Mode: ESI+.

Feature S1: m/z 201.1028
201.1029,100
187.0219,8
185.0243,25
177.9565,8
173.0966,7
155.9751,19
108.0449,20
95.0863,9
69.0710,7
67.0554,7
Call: Best ion formula, uncertain: C12H13N2O+. RT = 14.9 min

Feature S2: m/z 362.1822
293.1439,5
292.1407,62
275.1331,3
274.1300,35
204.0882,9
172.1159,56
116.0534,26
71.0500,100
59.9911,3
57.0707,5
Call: Candidate ion formulas, none certain: C17H32NO3S2+, score 0.15. Small ions: 71.0500 C4H7O+. RT = 14.9 min

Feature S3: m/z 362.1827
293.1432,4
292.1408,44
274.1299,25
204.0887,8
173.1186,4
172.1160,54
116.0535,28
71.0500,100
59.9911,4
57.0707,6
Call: Small ions: 71.0500 C4H7O+, 57.0707 C4H9+. RT = 14.9 min

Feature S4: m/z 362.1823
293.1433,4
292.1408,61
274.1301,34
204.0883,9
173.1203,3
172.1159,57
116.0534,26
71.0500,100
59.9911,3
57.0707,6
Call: Candidate ion formulas, none certain: C17H32NO3S2+, score 0.16. Small ions: 71.0500 C4H7O+, 57.0707 C4H9+. RT = 14.9 min

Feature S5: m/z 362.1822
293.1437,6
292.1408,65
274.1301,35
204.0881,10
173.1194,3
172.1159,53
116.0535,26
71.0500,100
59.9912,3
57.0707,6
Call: Candidate ion formulas, none certain: C17H32NO3S2+, score 0.15. Small ions: 71.0500 C4H7O+, 57.0707 C4H9+. RT = 14.9 min

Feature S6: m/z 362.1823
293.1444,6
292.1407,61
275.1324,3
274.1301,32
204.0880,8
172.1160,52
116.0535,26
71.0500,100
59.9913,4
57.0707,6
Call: Candidate ion formulas, none certain: C17H32NO3S2+, score 0.15. Small ions: 71.0500 C4H7O+, 57.0707 C4H9+. RT = 15.0 min

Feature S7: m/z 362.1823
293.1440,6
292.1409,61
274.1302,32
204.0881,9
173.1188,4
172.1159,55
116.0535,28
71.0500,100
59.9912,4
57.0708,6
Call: Candidate ion formulas, none certain: C17H32NO3S2+, score 0.16. Small ions: 71.0500 C4H7O+, 57.0708 C4H9+. RT = 15.0 min

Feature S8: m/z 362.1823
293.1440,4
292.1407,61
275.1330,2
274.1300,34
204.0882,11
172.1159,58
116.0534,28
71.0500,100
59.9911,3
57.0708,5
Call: Candidate ion formulas, none certain: C17H32NO3S2+, score 0.15. Small ions: 71.0500 C4H7O+, 57.0708 C4H9+. RT = 15.0 min

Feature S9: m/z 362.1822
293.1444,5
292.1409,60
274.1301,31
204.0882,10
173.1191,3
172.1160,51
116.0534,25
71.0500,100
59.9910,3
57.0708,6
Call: Candidate ion formulas, none certain: C17H32NO3S2+, score 0.14. Small ions: 71.0500 C4H7O+, 57.0708 C4H9+. RT = 15.0 min

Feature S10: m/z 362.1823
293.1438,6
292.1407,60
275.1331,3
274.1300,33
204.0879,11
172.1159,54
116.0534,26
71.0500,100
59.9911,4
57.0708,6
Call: Candidate ion formulas, none certain: C17H32NO3S2+, score 0.15. Small ions: 71.0500 C4H7O+, 57.0708 C4H9+. RT = 15.0 min

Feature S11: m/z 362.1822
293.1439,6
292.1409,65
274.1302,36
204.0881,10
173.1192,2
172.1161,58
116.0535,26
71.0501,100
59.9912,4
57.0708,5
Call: Candidate ion formulas, none certain: C17H32NO3S2+, score 0.15. Small ions: 71.0501 C4H7O+, 57.0708 C4H9+. RT = 15.0 min

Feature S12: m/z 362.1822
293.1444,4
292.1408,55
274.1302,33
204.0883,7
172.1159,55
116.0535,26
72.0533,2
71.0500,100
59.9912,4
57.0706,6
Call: Candidate ion formulas, none certain: C17H32NO3S2+, score 0.15. Small ions: 71.0500 C4H7O+, 57.0706 C4H9+. RT = 15.0 min

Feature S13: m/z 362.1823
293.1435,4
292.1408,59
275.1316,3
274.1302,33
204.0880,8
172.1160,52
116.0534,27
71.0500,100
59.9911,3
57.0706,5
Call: Candidate ion formulas, none certain: C17H32NO3S2+, score 0.15. Small ions: 71.0500 C4H7O+. RT = 15.0 min

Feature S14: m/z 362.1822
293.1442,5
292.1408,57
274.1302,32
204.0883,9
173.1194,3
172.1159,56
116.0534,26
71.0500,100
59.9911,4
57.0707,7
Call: Candidate ion formulas, none certain: C17H32NO3S2+, score 0.15. Small ions: 71.0500 C4H7O+, 57.0707 C4H9+. RT = 15.0 min

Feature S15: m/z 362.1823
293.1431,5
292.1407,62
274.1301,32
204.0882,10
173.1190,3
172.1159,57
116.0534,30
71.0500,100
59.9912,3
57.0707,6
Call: Candidate ion formulas, none certain: C17H32NO3S2+, score 0.15. Small ions: 71.0500 C4H7O+, 57.0707 C4H9+. RT = 15.1 min

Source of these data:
Source given for the study: environmental samples
Material: fracking fluid
Method: hydroxyl derivatization
Data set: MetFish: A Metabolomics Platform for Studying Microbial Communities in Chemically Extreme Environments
